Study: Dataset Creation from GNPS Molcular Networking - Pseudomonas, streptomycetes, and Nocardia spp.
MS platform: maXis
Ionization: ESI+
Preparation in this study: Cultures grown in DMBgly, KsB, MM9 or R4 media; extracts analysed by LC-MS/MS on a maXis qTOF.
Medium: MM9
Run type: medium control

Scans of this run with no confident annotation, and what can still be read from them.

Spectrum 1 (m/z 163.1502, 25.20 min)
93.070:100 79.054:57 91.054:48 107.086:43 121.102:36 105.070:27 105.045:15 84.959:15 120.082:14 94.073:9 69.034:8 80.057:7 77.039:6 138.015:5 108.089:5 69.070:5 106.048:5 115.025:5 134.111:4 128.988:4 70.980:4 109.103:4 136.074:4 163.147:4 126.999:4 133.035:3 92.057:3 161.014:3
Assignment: Precursor loses C3H6 to 121.102, C4H8 to 107.086. Candidate ion formulas, none certain: C12H19+ (51% of fragment height). Under C12H19+: fragments: 121.102 C9H13+, 107.086 C8H11+, 105.070 C8H9+, 93.070 C7H9+, 91.054 C7H7+, 79.054 C6H7+, 77.039 C6H5+, 69.070 C5H9+. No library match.

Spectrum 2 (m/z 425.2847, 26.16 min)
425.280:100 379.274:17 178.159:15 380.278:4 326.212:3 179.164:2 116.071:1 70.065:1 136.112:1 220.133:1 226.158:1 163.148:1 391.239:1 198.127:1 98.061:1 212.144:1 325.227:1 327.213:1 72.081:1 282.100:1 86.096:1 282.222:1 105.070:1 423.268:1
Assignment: Likely formula C26H36N2O3 ([M+H]+, ion C26H37N2O3+). (p = 0.83).
Assigned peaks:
  70.065 = C4H8N+
  98.061 = C5H8NO+
  116.071 = C5H10NO2+
  136.112 = C9H14N+
  163.148 = C12H19+
  178.159 = C12H20N+
  212.144 = C15H18N+
  220.133 = C13H18NO2+
  226.158 = C16H20N+ (C10H17NO3 lost)
  325.227 = C21H29N2O+ (C5H8O2 lost)
  326.212 = C21H28NO2+ (C5H9NO lost)
  379.274 = C25H35N2O+ (CH2O2 lost)
  391.239 = C25H31N2O2+ (CH6O lost)
  425.280 = C26H37N2O3+ (precursor)

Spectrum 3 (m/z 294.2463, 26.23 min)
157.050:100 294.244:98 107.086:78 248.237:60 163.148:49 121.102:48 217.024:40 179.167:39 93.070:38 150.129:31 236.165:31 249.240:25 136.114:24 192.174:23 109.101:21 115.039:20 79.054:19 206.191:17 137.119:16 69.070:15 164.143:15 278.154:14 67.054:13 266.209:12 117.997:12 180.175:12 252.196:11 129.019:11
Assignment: Precursor loses C3H6 to 252.196. Fragments with one fitting formula: 93.070 C7H9+, 79.054 C6H7+, 69.070 C5H9+, 67.054 C5H7+. No formula scored well. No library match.

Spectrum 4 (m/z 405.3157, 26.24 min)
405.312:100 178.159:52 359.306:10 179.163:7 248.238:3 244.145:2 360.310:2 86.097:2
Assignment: Precursor loses CH2O2 to 359.306. Candidate ion formulas, none certain: C24H41N2O3+ (61% of fragment height). If right, neutral C24H40N2O3, [M+H]+. Under C24H41N2O3+: assigned ions: 359.306 C23H39N2O+, 248.238 C17H30N+, 178.159 C12H20N+. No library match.

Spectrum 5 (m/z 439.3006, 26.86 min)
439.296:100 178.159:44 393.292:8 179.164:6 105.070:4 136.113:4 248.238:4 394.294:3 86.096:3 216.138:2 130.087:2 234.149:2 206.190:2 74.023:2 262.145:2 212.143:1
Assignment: Precursor loses CH2O2 to 393.292. Candidate ion formulas, none certain: C27H39N2O3+ (75% of fragment height). If right, neutral C27H38N2O3, [M+H]+. Under C27H39N2O3+: assigned ions: 393.292 C26H37N2O+, 248.238 C17H30N+, 234.149 C14H20NO2+, 216.138 C14H18NO+, 206.190 C14H24N+, 178.159 C12H20N+, 136.113 C9H14N+, 130.087 C6H12NO2+, 105.070 C8H9+, 86.096 C5H12N+. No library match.

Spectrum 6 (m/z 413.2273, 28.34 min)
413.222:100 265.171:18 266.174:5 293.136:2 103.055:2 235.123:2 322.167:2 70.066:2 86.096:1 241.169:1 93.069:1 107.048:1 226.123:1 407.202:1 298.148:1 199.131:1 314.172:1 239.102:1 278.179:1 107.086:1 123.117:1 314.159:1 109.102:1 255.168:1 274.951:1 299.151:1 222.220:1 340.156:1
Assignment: Fragments with one fitting formula: 123.117 C9H15+, 109.102 C8H13+, 107.086 C8H11+, 103.055 C8H7+, 93.069 C7H9+, 86.096 C5H12N+, 70.066 C4H8N+. No formula scored well. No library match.

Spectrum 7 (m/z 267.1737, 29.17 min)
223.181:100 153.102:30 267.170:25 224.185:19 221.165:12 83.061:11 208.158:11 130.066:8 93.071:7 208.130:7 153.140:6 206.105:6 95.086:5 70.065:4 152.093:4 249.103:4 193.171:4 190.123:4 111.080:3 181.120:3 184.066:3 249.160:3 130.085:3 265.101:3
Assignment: Precursor loses CO2 to 223.181, CH2O2 to 221.165. Candidate ion formulas, none certain: C14H23N2O3+ (55% of fragment height). If right, neutral C14H22N2O3, [M+H]+. Under C14H23N2O3+: peaks explained: 223.181 C13H23N2O+, 221.165 C13H21N2O+, 153.102 C8H13N2O+, 130.066 C9H8N+, 95.086 C7H11+, 93.071 C7H9+, 83.061 C4H7N2+, 70.065 C4H8N+. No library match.

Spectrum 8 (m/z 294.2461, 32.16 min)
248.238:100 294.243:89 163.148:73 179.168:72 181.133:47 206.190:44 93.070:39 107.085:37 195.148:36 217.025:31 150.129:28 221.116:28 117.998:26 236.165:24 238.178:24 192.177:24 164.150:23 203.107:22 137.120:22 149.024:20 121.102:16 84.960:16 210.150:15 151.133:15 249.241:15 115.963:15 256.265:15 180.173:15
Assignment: Likely formula C18H31NO2 ([M+H]+, ion C18H32NO2+).

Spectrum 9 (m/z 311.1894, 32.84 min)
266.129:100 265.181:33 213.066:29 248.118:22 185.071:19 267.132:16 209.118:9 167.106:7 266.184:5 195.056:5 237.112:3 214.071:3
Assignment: Precursor loses C2H7N to 266.129, CH2O2 to 265.181. No formula scored well. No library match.

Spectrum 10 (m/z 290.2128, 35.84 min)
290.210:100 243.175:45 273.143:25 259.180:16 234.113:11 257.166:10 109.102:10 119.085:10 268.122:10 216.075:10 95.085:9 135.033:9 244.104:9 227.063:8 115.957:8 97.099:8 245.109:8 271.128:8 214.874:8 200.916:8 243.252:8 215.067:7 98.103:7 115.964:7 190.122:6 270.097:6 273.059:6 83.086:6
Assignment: Tentative composition C16H29NNaO2+. This ion alone may not settle the call.

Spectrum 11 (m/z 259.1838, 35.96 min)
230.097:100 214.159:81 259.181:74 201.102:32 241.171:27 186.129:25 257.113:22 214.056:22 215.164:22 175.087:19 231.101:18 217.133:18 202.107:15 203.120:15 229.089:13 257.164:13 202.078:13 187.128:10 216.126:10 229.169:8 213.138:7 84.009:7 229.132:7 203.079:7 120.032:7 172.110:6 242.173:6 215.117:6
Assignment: Precursor loses H2O to 241.171, CH3NO to 214.159, C4H8 to 203.120. No formula scored well. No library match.

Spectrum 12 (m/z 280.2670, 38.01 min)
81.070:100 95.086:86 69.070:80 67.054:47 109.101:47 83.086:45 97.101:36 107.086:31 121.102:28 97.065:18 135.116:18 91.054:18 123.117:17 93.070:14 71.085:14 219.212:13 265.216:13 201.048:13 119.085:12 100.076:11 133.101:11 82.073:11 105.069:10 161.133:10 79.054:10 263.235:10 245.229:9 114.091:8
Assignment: Ion formula C18H34NO+; adduct and structure open. Class: Fatty Acyls. (p = 1.00).
Assigned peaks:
  67.054 = C5H7+
  69.070 = C5H9+
  71.085 = C5H11+
  79.054 = C6H7+
  81.070 = C6H9+ (C12H25NO lost)
  83.086 = C6H11+ (C12H23NO lost)
  91.054 = C7H7+ (C11H27NO lost)
  93.070 = C7H9+ (C11H25NO lost)
  95.086 = C7H11+ (C11H23NO lost)
  97.065 = C6H9O+ (C12H25N lost)
  97.101 = C7H13+ (C11H21NO lost)
  100.076 = C5H10NO+ (C13H24 lost)
  105.069 = C8H9+ (C10H25NO lost)
  107.086 = C8H11+ (C10H23NO lost)
  109.101 = C8H13+ (C10H21NO lost)
  114.091 = C6H12NO+ (C12H22 lost)
  119.085 = C9H11+ (C9H23NO lost)
  121.102 = C9H13+ (C9H21NO lost)
  123.117 = C9H15+ (C9H19NO lost)
  133.101 = C10H13+ (C8H21NO lost)
  135.116 = C10H15+ (C8H19NO lost)

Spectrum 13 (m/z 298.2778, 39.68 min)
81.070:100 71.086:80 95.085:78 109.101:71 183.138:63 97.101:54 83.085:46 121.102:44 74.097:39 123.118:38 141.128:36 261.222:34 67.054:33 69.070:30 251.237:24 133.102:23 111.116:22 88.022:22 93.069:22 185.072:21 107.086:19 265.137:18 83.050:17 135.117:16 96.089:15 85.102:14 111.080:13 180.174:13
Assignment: Tentative composition C18H36NO2+. This ion alone may not settle the call. (p = 0.76).
Assigned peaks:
  67.054 = C5H7+
  69.070 = C5H9+
  71.086 = C5H11+
  74.097 = C4H12N+
  81.070 = C6H9+
  83.050 = C5H7O+
  83.085 = C6H11+
  85.102 = C6H13+
  95.085 = C7H11+
  97.101 = C7H13+
  107.086 = C8H11+ (C10H25NO2 lost)
  109.101 = C8H13+ (C10H23NO2 lost)
  111.116 = C8H15+ (C10H21NO2 lost)
  121.102 = C9H13+ (C9H23NO2 lost)
  133.102 = C10H13+ (C8H23NO2 lost)
  135.117 = C10H15+ (C8H21NO2 lost)
  141.128 = C9H17O+ (C9H19NO lost)
  183.138 = C11H19O2+ (C7H17N lost)
  251.237 = C17H31O+ (CH5NO lost)

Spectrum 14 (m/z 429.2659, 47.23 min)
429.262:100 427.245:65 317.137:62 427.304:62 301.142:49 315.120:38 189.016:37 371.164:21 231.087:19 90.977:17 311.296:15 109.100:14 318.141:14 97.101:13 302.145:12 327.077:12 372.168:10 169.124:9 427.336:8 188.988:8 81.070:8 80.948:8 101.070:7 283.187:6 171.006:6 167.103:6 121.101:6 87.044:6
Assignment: Likely formula C24H38O5 ([M+Na]+, ion C24H38NaO5+).

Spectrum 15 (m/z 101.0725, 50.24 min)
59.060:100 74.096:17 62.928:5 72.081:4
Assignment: Likely formula C4H8N2O ([M+H]+, ion C4H9N2O+). (p = 0.90).
Assigned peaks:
  59.060 = C2H7N2+ (C2H2O lost)
